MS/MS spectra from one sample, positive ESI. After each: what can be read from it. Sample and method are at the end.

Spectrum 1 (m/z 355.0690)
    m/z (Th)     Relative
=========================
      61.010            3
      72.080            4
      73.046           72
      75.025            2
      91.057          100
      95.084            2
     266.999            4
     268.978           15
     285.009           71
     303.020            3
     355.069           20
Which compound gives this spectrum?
Likely siloxane background ion. Confidence 0.95. Retention 112 s.

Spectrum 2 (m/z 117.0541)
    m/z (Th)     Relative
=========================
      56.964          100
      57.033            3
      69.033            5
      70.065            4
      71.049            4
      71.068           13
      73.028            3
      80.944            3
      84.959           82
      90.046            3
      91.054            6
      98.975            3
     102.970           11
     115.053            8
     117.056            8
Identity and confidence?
Best ion formula, uncertain: C5H9O3+. This spectrum alone may not be enough to confirm it. Some main peaks are unassigned, so the spectrum may be mixed. Retention 116 s.

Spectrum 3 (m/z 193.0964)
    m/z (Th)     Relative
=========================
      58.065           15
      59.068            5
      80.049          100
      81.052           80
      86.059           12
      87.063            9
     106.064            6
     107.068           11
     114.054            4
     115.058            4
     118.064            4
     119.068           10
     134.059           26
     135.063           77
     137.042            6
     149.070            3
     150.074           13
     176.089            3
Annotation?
[M+H]+ of C10H12N2O2, probably 3-Hydroxycotinine, CN1C(=O)C(O)CC1c1cccnc1. Some main peaks are unassigned, so the spectrum may be mixed. Retention 118 s.

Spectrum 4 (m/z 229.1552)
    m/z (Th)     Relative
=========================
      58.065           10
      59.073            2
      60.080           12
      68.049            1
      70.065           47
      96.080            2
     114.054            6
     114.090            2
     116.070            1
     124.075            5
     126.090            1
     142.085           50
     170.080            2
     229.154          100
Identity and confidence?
Small ions: 142.085 C7H12NO2+, 124.075 C7H10NO+, 114.054 C5H8NO2+, 70.065 C4H8N+, 60.080 C3H10N+, 58.065 C3H8N+. Commonly read as 70.065 (proline immonium), though other structures fit. No confident formula. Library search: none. Retention 116 s.

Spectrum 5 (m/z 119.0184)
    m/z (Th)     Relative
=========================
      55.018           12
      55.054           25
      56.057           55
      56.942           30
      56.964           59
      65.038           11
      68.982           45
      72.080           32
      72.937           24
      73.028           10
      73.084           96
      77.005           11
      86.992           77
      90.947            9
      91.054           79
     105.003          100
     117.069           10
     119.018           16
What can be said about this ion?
Likely magnesium adduct ion: MgC2H7O4+. Confidence 0.87. Retention 112 s.

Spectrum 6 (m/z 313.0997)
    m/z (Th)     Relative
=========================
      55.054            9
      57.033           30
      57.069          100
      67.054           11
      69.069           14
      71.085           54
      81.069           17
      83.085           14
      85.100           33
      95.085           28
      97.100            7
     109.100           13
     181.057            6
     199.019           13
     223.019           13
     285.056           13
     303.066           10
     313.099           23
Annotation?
Small ions: 109.100 C8H13+, 97.100 C7H13+, 95.085 C7H11+, 85.100 C6H13+, 83.085 C6H11+, 81.069 C6H9+, 71.085 C5H11+, 69.069 C5H9+, 67.054 C5H7+, 57.069 C4H9+, 57.033 C3H5O+, 55.054 C4H7+. Ranked ion formulas (unconfirmed): C11H18N2NaO7+ 0.30. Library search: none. Retention 111 s.

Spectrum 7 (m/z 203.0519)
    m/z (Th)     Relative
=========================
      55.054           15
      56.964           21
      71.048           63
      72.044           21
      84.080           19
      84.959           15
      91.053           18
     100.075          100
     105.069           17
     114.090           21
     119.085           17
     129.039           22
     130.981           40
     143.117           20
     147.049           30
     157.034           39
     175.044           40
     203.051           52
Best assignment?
Small ions: 105.069 C8H9+, 91.053 C7H7+, 72.044 C3H6NO+, 71.048 C4H7O+. Commonly read as 91.053 (benzyl or tropylium), though other structures fit. No confident formula. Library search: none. Retention 113 s.

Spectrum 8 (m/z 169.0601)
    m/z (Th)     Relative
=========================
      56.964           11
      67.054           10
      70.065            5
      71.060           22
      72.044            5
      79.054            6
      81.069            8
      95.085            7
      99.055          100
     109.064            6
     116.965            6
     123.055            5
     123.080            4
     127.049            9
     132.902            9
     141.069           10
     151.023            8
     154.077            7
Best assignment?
Best ion formula, uncertain: C7H9N2O3+. Confidence 0.59. Retention 112 s.
Peak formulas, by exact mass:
127.049 = C5H7N2O2+ (C2H2O lost)
123.055 = C6H7N2O+ (CH2O2 lost)
99.055 = C4H7N2O+ (C3H2O2 lost)
81.069 = C6H9+ (CN2O3 lost)
79.054 = C6H7+ (CH2N2O3 lost)
72.044 = C3H6NO+ (C4H3NO2 lost)
71.060 = C3H7N2+ (C4H2O3 lost)
70.065 = C4H8N+ (C3HNO3 lost)
67.054 = C5H7+ (C2H2N2O3 lost)

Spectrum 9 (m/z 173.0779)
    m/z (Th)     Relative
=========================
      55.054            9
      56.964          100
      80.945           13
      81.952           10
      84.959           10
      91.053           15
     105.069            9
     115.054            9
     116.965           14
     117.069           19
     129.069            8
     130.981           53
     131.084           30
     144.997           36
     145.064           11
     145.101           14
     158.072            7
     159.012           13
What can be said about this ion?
No confident formula. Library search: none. Retention 114 s.

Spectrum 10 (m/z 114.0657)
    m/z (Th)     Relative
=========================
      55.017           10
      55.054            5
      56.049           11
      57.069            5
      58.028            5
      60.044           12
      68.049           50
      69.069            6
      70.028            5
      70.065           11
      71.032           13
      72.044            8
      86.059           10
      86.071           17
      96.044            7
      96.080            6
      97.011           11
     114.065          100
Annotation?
C4H8N3O+; most likely C4H7N3O as [M+H]+. No structure assigned. Retention 112 s.

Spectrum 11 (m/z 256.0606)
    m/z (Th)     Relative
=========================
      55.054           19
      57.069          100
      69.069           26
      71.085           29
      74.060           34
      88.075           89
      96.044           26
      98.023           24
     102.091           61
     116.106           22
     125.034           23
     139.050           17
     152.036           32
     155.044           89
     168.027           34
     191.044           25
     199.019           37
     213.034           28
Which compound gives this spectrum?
Small ions: 139.050 C6H7N2O2+, 102.091 C5H12NO+, 98.023 C4H4NO2+, 88.075 C4H10NO+, 74.060 C3H8NO+, 55.054 C4H7+. No confident formula. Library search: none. Retention 111 s.

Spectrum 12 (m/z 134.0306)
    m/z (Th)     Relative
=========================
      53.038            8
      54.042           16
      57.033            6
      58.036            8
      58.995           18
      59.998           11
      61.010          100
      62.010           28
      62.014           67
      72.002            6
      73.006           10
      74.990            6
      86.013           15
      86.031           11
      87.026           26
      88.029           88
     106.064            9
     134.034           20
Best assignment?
Small ions: 57.033 C3H5O+. No confident formula. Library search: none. Retention 115 s.

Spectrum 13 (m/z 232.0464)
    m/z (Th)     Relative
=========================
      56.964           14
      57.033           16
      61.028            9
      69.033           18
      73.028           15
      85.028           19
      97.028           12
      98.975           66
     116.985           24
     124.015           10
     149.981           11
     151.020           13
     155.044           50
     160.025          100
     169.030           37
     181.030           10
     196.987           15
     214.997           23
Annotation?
Small ions: 155.044 C6H7N2O3+, 97.028 C5H5O2+, 85.028 C4H5O2+, 73.028 C3H5O2+, 69.033 C4H5O+, 61.028 C2H5O2+, 57.033 C3H5O+. No confident formula. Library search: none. Retention 110 s.

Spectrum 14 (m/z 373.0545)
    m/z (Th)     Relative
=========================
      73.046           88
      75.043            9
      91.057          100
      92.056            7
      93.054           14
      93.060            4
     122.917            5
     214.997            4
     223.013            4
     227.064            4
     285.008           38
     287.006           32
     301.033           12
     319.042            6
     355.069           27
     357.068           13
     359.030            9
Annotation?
Small ions: 93.054 C3H9O3+, 75.043 C3H7O2+. No confident formula. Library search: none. Retention 112 s.

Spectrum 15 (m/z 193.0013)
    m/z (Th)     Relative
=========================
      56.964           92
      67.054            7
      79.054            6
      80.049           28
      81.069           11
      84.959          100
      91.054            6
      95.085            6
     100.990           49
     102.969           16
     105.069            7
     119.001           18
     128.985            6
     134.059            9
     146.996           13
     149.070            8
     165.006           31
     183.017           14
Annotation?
Likely calcium adduct ion: CaC4H9O6+. Confidence 0.77. Retention 115 s.

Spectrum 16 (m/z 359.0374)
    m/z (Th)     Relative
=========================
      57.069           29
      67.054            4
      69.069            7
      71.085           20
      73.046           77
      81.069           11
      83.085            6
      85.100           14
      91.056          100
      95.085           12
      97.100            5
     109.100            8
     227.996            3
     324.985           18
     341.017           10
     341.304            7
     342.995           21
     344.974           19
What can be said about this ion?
Small ions: 109.100 C8H13+, 97.100 C7H13+, 95.085 C7H11+, 85.100 C6H13+, 83.085 C6H11+, 81.069 C6H9+, 71.085 C5H11+, 69.069 C5H9+, 57.069 C4H9+. No confident formula. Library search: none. Retention 115 s.

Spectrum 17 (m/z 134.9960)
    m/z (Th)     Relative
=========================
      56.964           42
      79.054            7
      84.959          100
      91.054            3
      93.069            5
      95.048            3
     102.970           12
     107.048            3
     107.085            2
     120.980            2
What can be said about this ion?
Likely calcium adduct ion: CaC2H7O4+. Confidence 0.78. Retention 111 s.

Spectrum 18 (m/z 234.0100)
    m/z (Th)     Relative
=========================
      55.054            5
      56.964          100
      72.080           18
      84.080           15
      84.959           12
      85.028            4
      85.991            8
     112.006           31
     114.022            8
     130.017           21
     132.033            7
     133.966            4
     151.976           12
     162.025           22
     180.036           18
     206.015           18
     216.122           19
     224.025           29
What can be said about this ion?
Likely calcium adduct ion: CaC6H12NO4S+. Confidence 0.64. Retention 115 s.

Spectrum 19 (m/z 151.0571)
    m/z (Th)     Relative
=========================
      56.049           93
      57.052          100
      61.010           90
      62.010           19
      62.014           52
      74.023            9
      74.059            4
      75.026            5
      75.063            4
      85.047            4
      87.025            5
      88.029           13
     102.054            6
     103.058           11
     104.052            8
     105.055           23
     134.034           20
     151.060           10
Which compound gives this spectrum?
Small ions: 74.023 C2H4NO2+, 56.049 C3H6N+. No confident formula. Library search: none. Retention 115 s.

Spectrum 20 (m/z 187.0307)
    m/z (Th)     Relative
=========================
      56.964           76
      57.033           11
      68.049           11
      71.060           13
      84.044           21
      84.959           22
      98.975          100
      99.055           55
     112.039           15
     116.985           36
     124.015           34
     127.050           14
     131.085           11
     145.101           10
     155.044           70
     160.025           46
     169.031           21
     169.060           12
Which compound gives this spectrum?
Small ions: 112.039 C5H6NO2+. No confident formula. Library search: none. Retention 110 s.

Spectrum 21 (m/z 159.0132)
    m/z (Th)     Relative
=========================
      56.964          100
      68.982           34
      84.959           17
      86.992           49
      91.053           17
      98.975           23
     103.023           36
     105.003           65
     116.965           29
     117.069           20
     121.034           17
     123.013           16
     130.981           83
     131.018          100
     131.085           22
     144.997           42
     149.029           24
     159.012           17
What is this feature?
Likely magnesium adduct ion: MgC4H7O5+. Confidence 0.57. Retention 115 s.

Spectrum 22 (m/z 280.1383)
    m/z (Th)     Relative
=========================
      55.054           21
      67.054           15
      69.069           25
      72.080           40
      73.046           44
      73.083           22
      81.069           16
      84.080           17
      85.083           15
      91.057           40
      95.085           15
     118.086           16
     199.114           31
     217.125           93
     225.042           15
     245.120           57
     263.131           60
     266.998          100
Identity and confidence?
The ion is C11H22NO7+. This scan alone may not settle the call. Some main peaks are unassigned, so the spectrum may be mixed. Retention 117 s.

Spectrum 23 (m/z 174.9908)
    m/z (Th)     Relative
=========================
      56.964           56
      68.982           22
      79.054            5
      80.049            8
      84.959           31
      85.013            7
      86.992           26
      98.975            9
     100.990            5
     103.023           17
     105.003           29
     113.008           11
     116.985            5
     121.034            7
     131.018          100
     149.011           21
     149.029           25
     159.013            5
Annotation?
Likely calcium adduct ion: CaC4H7O5+. This scan alone may not settle the call. Confidence 0.91. Retention 112 s.

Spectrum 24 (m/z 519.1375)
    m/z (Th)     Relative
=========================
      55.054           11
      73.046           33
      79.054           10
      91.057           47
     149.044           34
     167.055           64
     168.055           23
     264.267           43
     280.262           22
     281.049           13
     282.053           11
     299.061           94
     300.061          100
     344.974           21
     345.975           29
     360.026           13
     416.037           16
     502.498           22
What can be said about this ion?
Small ions: 79.054 C6H7+, 55.054 C4H7+. No confident formula. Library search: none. Retention 116 s.

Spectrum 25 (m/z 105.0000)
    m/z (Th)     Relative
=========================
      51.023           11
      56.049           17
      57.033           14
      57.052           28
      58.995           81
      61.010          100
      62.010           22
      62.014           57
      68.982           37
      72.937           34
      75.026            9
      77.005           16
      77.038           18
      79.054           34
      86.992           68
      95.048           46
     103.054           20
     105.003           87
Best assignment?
Precursor loses CO to 77.005, CO2 to 61.010, CH2O2 to 58.995. Small ions: 57.033 C3H5O+. No confident formula. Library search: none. Retention 115 s.

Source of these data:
Organism or sample type: Homo sapiens
Acquired on: Orbitrap Fusion Lumos
This injection: extract: cold ethanol protein precipitation; method: C18 HSS T3, positive mode; material: plasma (NIST SRM 1950)
Title: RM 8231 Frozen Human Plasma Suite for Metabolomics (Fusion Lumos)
